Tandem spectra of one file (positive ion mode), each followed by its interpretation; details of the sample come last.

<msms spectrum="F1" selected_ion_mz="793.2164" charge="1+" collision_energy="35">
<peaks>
  <Peak mz="271.0436" intensity="83" assignment="C9H12NaO8+"/>
  <Peak mz="433.2433" intensity="10"/>
  <Peak mz="475.1805" intensity="4"/>
  <Peak mz="519.1650" intensity="100" assignment="C27H28NaO9+"/>
  <Peak mz="545.3110" intensity="7"/>
  <Peak mz="707.1547" intensity="3"/>
  <Peak mz="775.3227" intensity="4"/>
</peaks>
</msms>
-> Ion formula probably C34H42NaO20+. A better scan would help confirm this. It comes off at 3132 s.

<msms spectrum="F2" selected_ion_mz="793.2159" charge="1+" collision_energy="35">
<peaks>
  <Peak mz="271.0757" intensity="91" assignment="C19H11O2+"/>
  <Peak mz="272.0864" intensity="21"/>
  <Peak mz="433.1417" intensity="8"/>
  <Peak mz="519.1266" intensity="100" assignment="C26H24NaO10+"/>
  <Peak mz="520.1541" intensity="39" assignment="C23H29NaO12+•"/>
  <Peak mz="545.2384" intensity="7" assignment="C29H37O10+"/>
  <Peak mz="546.2701" intensity="3"/>
</peaks>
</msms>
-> Ion formula probably C34H42NaO20+. It comes off at 3137 s.

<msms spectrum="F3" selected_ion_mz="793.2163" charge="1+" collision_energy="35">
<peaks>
  <Peak mz="271.1022" intensity="88" assignment="C9H19O9+"/>
  <Peak mz="272.1865" intensity="20"/>
  <Peak mz="433.0922" intensity="10" assignment="C24H17O8+"/>
  <Peak mz="434.2148" intensity="4"/>
  <Peak mz="475.1968" intensity="3"/>
  <Peak mz="519.1277" intensity="100" assignment="C26H24NaO10+"/>
  <Peak mz="520.2645" intensity="35" assignment="C28H40O9+•"/>
  <Peak mz="545.2980" intensity="7"/>
  <Peak mz="775.2980" intensity="3"/>
</peaks>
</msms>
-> Ion formula probably C34H42NaO20+. A better scan would help confirm this. It comes off at 3138 s.

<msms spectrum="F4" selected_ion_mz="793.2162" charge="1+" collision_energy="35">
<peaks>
  <Peak mz="271.0618" intensity="83"/>
  <Peak mz="272.0665" intensity="13"/>
  <Peak mz="433.1345" intensity="8" assignment="C18H25O12+"/>
  <Peak mz="475.2380" intensity="3"/>
  <Peak mz="519.1523" intensity="100" assignment="C16H32NaO17+"/>
  <Peak mz="520.1852" intensity="26"/>
  <Peak mz="545.2508" intensity="7"/>
  <Peak mz="707.2366" intensity="4"/>
  <Peak mz="775.2905" intensity="3"/>
</peaks>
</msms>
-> Ion formula probably C34H42NaO20+. A better scan would help confirm this. It comes off at 3140 s.

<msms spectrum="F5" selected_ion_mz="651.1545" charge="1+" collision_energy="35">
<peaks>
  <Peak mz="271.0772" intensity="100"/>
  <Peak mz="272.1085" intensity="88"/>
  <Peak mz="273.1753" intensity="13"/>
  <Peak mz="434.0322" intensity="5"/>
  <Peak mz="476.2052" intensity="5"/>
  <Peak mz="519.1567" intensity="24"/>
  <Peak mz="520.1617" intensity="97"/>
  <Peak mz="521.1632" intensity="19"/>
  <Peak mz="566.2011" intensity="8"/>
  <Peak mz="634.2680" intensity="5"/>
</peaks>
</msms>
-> The ion is C29H31O17+. A better scan would help confirm this. It comes off at 3141 s.

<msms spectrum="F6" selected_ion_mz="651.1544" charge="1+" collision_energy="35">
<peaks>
  <Peak mz="271.0660" intensity="100" assignment="C8H15O10+"/>
  <Peak mz="272.0090" intensity="14"/>
  <Peak mz="403.2088" intensity="3"/>
  <Peak mz="433.1109" intensity="4"/>
  <Peak mz="475.2051" intensity="4"/>
  <Peak mz="519.1295" intensity="63" assignment="C28H23O10+"/>
  <Peak mz="520.2216" intensity="14"/>
  <Peak mz="565.1390" intensity="6"/>
</peaks>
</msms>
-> The ion is C29H31O17+. A better scan would help confirm this. It comes off at 3144 s.

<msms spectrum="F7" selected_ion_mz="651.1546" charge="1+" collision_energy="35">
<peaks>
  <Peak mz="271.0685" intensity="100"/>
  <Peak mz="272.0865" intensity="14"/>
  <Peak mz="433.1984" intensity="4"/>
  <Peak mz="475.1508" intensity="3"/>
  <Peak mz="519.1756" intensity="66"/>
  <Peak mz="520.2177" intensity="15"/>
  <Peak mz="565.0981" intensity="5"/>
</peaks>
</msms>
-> The ion is C29H31O17+. A better scan would help confirm this. It comes off at 3148 s.

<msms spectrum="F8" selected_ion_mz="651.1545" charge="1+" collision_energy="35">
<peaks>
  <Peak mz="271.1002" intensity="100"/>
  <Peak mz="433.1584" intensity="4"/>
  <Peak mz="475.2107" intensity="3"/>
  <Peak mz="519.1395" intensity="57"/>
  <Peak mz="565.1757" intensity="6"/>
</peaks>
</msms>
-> The ion is C29H31O17+. A better scan would help confirm this. It comes off at 3150 s.

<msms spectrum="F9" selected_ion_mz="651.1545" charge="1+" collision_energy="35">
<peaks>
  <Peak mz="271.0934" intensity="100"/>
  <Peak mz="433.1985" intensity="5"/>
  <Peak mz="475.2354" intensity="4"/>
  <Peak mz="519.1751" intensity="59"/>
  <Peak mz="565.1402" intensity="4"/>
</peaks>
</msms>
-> The ion is C29H31O17+. A better scan would help confirm this. Much of the strong signal is not assigned to this ion. It comes off at 3152 s.

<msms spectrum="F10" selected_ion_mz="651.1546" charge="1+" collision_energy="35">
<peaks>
  <Peak mz="271.1478" intensity="100" assignment="C21H19+"/>
  <Peak mz="433.1845" intensity="6"/>
  <Peak mz="519.1435" intensity="63"/>
  <Peak mz="565.2447" intensity="5"/>
</peaks>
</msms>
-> The ion is C29H31O17+. A better scan would help confirm this. It comes off at 3154 s.

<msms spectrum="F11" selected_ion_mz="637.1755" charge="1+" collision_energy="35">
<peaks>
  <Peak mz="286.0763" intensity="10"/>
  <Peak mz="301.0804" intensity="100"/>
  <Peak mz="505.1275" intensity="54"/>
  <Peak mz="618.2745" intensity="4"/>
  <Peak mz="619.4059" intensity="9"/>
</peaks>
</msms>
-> Ion formula probably C29H33O16+. A better scan would help confirm this. Much of the strong signal is not assigned to this ion. It comes off at 3157 s.

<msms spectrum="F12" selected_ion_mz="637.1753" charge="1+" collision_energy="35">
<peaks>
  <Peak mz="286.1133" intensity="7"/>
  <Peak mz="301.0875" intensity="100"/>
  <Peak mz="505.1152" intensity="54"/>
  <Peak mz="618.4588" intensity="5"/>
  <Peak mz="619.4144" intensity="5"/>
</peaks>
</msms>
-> Ion formula probably C29H33O16+. A better scan would help confirm this. It comes off at 3158 s.

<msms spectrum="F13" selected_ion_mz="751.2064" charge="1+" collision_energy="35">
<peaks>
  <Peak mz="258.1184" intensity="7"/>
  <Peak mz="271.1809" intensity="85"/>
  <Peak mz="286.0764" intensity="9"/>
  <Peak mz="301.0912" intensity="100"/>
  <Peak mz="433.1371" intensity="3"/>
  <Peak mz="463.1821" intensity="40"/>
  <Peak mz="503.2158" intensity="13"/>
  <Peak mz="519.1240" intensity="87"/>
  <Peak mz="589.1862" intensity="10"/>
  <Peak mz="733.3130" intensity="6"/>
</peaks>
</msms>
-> Tentative formulas, best first: C28H40N4O18P+, score 0.17. The spectrum may be mixed. It comes off at 3158 s.

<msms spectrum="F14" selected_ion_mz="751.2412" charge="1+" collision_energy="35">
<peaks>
  <Peak mz="258.1799" intensity="6"/>
  <Peak mz="271.0724" intensity="46" assignment="C17H12NaO2+"/>
  <Peak mz="286.0934" intensity="13"/>
  <Peak mz="301.0920" intensity="100" assignment="C13H17O8+"/>
  <Peak mz="463.1805" intensity="48"/>
  <Peak mz="503.3028" intensity="5"/>
  <Peak mz="519.1357" intensity="35" assignment="C21H27O15+"/>
  <Peak mz="589.3414" intensity="16"/>
  <Peak mz="733.3219" intensity="3"/>
</peaks>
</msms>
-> Ion formula probably C33H44NaO18+. It comes off at 3162 s.

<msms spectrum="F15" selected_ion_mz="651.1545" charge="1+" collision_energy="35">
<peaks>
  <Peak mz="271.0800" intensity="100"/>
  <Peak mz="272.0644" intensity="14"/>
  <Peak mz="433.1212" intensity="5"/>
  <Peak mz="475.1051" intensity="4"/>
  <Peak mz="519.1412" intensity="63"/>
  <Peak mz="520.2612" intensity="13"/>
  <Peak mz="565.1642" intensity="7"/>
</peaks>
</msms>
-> Tentative formulas, best first: C23H32N4O16P+, score 0.21. It comes off at 3182 s.

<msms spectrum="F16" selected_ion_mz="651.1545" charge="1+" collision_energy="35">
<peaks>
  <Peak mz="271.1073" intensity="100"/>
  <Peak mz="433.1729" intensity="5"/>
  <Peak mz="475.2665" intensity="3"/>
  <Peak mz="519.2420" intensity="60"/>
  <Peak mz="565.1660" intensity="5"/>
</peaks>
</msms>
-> Tentative formulas, best first: C35H33FKN2O3S2+, score 0.11. It comes off at 3185 s.

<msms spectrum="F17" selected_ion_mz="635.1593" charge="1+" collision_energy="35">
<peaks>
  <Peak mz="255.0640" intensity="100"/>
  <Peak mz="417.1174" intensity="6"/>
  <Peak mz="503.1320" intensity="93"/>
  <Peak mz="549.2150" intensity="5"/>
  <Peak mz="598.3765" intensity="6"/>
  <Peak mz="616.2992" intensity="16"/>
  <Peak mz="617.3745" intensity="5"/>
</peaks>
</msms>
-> Tentative formulas, best first: C27H32NaO16+, score 0.15. It comes off at 3185 s.

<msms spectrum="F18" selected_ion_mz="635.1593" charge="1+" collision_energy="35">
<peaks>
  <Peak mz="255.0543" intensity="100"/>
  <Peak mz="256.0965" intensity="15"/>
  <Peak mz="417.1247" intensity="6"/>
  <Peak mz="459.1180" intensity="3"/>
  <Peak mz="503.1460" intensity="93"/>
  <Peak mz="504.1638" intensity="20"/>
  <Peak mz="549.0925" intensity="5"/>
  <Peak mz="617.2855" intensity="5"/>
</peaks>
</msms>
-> Tentative formulas, best first: C23H32N4O15P+, score 0.09. It comes off at 3186 s.

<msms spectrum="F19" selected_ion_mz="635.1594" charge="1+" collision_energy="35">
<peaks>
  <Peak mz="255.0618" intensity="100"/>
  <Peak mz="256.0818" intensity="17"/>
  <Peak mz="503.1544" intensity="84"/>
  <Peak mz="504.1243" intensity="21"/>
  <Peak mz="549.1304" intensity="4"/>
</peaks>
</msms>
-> Tentative formulas, best first: C23H32N4O15P+, score 0.16. It comes off at 3187 s.

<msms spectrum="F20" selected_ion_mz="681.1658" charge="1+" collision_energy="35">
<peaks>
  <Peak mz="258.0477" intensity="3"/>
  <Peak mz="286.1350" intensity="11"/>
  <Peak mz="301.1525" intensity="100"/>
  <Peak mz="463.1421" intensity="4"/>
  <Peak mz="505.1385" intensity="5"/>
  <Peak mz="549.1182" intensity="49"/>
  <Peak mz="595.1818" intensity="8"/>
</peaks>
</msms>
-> Tentative formulas, best first: C22H39N2O18P2+, score 0.10. It comes off at 3191 s.

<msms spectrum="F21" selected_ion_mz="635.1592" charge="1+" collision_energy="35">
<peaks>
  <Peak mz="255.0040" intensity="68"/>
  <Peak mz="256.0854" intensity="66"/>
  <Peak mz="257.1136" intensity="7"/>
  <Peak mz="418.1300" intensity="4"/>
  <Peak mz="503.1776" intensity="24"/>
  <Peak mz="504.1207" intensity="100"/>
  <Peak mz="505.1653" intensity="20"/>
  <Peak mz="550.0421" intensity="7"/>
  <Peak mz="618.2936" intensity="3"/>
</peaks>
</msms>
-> Tentative formulas, best first: C24H31N2O18+, score 0.17. It comes off at 3194 s.

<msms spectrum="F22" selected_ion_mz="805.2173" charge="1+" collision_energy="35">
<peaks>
  <Peak mz="271.0551" intensity="100"/>
  <Peak mz="272.1306" intensity="32"/>
  <Peak mz="313.1251" intensity="4" assignment="C13H22NaO7+"/>
  <Peak mz="433.1074" intensity="11" assignment="C28H17O5+"/>
  <Peak mz="434.2372" intensity="7"/>
  <Peak mz="519.1670" intensity="100"/>
  <Peak mz="520.1851" intensity="59"/>
  <Peak mz="557.3565" intensity="10"/>
  <Peak mz="720.2613" intensity="4"/>
  <Peak mz="787.1252" intensity="3"/>
</peaks>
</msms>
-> Ion formula probably C35H42NaO20+. It comes off at 3206 s.
Candidates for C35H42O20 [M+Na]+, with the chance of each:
- CC(=O)OC1C(C)OC(OCC2OC(Oc3c(-c4ccc(O)cc4)oc4cc(O)cc(O)c4c3=O)C(O)C(O)C2O)C(O)C1OC1OC(C)C(O)C(O)C1O 13%
- CC(=O)OC1C(O)C(OCC2OC(Oc3c(-c4ccc(O)cc4)oc4cc(O)cc(O)c4c3=O)C(O)C(O)C2O)OC(C)C1OC1OC(C)C(O)C(O)C1O 4%
- CC(=O)OC1C(C)OC(OC2C(Oc3c(-c4ccc(O)cc4)oc4cc(O)cc(O)c4c3=O)OC(COC3OC(C)C(O)C(O)C3O)C(O)C2O)C(O)C1O 3%
- something else 80%

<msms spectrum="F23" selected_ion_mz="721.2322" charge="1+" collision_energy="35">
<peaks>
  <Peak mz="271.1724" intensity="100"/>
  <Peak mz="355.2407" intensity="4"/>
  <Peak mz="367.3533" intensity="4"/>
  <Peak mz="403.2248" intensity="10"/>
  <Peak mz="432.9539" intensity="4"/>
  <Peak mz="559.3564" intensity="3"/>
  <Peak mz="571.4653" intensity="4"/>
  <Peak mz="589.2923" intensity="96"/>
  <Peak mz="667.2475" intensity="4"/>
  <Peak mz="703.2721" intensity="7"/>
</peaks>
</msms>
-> Ion formula probably C32H42NaO17+. A better scan would help confirm this. Much of the strong signal is not assigned to this ion. It comes off at 3207 s.

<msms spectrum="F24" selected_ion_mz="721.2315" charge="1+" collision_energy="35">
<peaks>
  <Peak mz="271.0534" intensity="100"/>
  <Peak mz="367.2300" intensity="4"/>
  <Peak mz="403.2095" intensity="14" assignment="C21H32NaO6+"/>
  <Peak mz="519.2557" intensity="3"/>
  <Peak mz="559.8560" intensity="6"/>
  <Peak mz="573.7780" intensity="4"/>
  <Peak mz="589.2632" intensity="80"/>
  <Peak mz="685.6446" intensity="5"/>
  <Peak mz="702.4614" intensity="5"/>
  <Peak mz="703.3849" intensity="13"/>
</peaks>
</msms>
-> Ion formula probably C32H42NaO17+. It comes off at 3210 s.

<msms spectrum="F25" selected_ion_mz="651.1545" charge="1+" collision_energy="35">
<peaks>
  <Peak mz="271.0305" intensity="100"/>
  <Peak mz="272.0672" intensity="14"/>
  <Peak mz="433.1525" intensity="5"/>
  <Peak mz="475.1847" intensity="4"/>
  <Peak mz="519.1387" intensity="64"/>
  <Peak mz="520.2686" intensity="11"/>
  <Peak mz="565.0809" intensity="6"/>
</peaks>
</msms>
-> Tentative formulas, best first: C23H32N4O16P+, score 0.19. It comes off at 3219 s.

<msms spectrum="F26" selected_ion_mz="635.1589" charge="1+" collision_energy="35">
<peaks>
  <Peak mz="255.0359" intensity="85" assignment="C7H11O10+"/>
  <Peak mz="271.1738" intensity="26"/>
  <Peak mz="297.1583" intensity="4"/>
  <Peak mz="301.1404" intensity="23" assignment="C16H22NaO4+"/>
  <Peak mz="387.1853" intensity="9"/>
  <Peak mz="433.0891" intensity="5"/>
  <Peak mz="503.1149" intensity="100" assignment="C22H24NaO12+"/>
  <Peak mz="549.1810" intensity="6"/>
  <Peak mz="616.2449" intensity="22"/>
  <Peak mz="617.3394" intensity="16"/>
</peaks>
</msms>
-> Ion formula probably C27H32NaO16+. It comes off at 3225 s.

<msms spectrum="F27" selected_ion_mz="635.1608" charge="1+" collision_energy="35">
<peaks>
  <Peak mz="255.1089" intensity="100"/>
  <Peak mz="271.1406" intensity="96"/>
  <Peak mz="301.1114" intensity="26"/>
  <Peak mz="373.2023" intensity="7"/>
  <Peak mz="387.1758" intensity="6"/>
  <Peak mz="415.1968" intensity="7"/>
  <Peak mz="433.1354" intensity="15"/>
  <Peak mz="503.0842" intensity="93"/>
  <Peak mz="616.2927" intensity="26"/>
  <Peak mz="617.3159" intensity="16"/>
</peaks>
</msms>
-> Ion formula probably C27H32NaO16+. A better scan would help confirm this. It comes off at 3228 s.

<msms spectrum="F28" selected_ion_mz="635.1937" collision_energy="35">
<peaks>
  <Peak mz="255.1389" intensity="10" assignment="C17H19O2+"/>
  <Peak mz="271.0971" intensity="100" assignment="C16H15O4+"/>
  <Peak mz="433.0903" intensity="17"/>
  <Peak mz="503.0882" intensity="11"/>
  <Peak mz="616.3775" intensity="4"/>
  <Peak mz="617.3511" intensity="4"/>
</peaks>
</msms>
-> Ion formula probably C28H36NaO15+. It comes off at 3233 s.
Candidates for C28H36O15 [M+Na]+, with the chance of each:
- Neohesperidin dihydrochalcone, COc1ccc(CCC(=O)c2c(O)cc(OC3OC(CO)C(O)C(O)C3OC3OC(C)C(O)C(O)C3O)cc2O)cc1O 30%
- something else 70%

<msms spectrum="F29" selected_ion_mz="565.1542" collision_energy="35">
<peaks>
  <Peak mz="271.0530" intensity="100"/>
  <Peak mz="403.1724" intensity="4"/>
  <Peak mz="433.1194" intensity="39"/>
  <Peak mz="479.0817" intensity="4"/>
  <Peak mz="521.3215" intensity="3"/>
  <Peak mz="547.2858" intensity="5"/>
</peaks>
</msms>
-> Tentative formulas, best first: C20H30N4O13P+, score 0.11. It comes off at 3244 s.

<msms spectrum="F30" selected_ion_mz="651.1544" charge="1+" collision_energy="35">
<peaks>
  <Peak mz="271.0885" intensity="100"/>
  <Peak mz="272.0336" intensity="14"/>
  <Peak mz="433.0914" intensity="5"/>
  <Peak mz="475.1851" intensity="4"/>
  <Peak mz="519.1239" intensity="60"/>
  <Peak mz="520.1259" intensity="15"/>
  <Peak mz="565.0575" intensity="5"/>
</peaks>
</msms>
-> The ion is C29H31O17+. A better scan would help confirm this. Much of the strong signal is not assigned to this ion. It comes off at 3249 s.

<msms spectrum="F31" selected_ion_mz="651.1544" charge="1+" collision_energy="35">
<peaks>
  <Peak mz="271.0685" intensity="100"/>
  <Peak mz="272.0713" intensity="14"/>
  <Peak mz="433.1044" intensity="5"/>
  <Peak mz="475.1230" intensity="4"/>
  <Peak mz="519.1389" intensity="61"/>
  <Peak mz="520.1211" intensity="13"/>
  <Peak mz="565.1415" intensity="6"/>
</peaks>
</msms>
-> The ion is C29H31O17+. A better scan would help confirm this. It comes off at 3252 s.

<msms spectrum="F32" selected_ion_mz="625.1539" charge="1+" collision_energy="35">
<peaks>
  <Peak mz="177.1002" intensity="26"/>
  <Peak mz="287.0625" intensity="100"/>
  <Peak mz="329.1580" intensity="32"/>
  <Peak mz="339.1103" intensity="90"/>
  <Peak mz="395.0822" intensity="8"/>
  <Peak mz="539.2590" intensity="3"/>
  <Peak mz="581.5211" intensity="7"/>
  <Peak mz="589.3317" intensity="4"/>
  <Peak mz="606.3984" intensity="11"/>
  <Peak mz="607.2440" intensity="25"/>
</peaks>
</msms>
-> Ion formula probably C31H29O14+. A better scan would help confirm this. It comes off at 3252 s.

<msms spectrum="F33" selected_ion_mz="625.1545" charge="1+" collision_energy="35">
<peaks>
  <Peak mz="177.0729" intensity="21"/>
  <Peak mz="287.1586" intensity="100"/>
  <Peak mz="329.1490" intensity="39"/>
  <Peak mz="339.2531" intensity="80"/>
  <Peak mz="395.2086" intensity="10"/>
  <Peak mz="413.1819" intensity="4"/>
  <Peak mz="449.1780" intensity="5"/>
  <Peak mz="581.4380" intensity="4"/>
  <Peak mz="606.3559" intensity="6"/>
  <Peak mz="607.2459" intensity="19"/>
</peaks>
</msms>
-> Ion formula probably C31H29O14+. A better scan would help confirm this. Much of the strong signal is not assigned to this ion. It comes off at 3254 s.

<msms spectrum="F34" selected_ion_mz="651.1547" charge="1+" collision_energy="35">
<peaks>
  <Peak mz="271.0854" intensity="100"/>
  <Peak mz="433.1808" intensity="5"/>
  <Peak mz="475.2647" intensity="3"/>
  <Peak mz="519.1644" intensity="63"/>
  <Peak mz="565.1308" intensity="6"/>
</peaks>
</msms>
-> The ion is C29H31O17+. A better scan would help confirm this. Much of the strong signal is not assigned to this ion. It comes off at 3255 s.

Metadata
Listed for the study as a whole: Petroselinum crispum, blank sample
Acquired on: LTQ-FT (Thermo Fisher Scientific)
This injection: tissue: shoot; organism: Petroselinum crispum; treatment: cultivation shelf grown; cultivar: Paramount
Data set: LC-MS analysis of parsley
